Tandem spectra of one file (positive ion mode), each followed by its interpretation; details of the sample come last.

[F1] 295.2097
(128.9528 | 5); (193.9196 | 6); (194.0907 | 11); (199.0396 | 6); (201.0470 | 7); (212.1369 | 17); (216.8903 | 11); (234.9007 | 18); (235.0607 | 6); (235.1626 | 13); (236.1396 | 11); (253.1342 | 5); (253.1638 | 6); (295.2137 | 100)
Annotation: Mass differences fit C3H6 to 253.1638. RT = 13.1 min

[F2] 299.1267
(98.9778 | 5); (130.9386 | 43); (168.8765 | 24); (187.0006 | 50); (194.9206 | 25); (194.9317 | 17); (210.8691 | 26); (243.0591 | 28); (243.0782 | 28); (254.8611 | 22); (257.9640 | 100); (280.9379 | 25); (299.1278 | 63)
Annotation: Ion formula probably C12H28O2PS2+. A better scan would help confirm this. RT = 18.3 min

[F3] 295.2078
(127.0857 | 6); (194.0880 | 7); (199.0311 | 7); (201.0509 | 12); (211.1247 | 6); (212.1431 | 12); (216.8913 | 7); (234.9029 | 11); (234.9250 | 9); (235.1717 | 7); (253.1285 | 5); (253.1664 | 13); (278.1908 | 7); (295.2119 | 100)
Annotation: No confident match or formula. RT = 15.9 min

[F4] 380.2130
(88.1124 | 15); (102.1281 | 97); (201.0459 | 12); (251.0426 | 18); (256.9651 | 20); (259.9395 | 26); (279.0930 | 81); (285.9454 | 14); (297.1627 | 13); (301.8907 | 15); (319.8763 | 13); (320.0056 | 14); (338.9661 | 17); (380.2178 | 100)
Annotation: By mass alone: 102.1281 C6H16N+, 88.1124 C5H14N+. RT = 16.1 min

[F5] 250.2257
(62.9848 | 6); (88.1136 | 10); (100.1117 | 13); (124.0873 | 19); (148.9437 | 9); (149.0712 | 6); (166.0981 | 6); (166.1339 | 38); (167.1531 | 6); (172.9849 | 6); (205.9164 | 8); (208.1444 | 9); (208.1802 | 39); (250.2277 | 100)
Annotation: Mass differences fit C3H6 to 208.1802. By mass alone: 100.1117 C6H14N+. RT = 15.5 min

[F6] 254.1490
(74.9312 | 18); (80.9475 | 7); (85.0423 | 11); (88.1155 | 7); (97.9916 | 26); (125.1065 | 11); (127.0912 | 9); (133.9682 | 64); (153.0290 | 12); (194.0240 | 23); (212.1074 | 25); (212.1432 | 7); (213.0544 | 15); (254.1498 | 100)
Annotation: Mass differences fit C5H7NO3 to 125.1065. RT = 15.9 min

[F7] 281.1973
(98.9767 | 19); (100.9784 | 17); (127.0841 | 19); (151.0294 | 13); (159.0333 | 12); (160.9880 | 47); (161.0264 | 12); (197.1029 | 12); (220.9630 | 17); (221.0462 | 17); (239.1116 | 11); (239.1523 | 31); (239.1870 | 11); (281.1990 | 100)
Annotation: Mass differences fit C2H2O to 239.1870, C3H6 to 239.1523. RT = 15.6 min

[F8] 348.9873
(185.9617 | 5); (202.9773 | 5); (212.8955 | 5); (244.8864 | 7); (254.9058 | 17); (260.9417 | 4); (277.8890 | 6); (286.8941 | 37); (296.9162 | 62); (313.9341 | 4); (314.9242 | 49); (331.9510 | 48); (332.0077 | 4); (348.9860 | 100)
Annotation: Likely inorganic or metal-containing ion. RT = 13.3 min

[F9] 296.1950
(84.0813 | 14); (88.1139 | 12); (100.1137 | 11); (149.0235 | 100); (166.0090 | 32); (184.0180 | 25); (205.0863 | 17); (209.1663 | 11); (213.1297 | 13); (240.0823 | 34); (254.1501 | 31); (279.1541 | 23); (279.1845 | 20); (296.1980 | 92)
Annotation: Mass differences fit C3H6 to 254.1501. By mass alone: 84.0813 C5H10N+. RT = 14.5 min

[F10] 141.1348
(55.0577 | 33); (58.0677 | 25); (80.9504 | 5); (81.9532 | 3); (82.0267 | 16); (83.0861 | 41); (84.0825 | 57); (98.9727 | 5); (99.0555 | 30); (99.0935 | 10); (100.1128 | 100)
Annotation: Unknown. RT = 16.2 min

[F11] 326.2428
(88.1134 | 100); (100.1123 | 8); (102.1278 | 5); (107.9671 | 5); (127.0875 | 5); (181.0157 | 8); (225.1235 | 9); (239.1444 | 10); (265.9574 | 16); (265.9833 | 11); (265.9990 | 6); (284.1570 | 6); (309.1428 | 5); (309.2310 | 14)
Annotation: Formula candidates: C17H32N3O3+ (42% of fragment height). If right, neutral C17H31N3O3, [M+H]+. Under C17H32N3O3+: peaks explained: 225.1235 C11H17N2O3+, 127.0875 C6H11N2O+, 102.1278 C6H16N+, 100.1123 C6H14N+, 88.1134 C5H14N+. RT = 13.1 min

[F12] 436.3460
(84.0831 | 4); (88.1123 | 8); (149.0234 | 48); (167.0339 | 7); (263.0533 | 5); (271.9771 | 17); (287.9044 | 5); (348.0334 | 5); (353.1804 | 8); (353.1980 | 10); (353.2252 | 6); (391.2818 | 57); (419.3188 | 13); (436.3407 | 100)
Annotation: Likely formula C26H42O4 ([M+NH4]+, ion C26H46NO4+). A better scan would help confirm this. RT = 13.6 min.
Fragment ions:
- 149.0234 C8H5O3+
- 167.0339 C8H7O4+
- 391.2818 C24H39O4+ (loss of C2H7N)
- 419.3188 C26H43O4+ (loss of NH3)
- 436.3407 C26H46NO4+ (precursor)

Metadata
Organism: Homo sapiens
Run details: material: plasma; treatment: peak exercise; method: reversed-phase LC-MS, positive mode, QTOF; clinical group: scleroderma with PAH
Study: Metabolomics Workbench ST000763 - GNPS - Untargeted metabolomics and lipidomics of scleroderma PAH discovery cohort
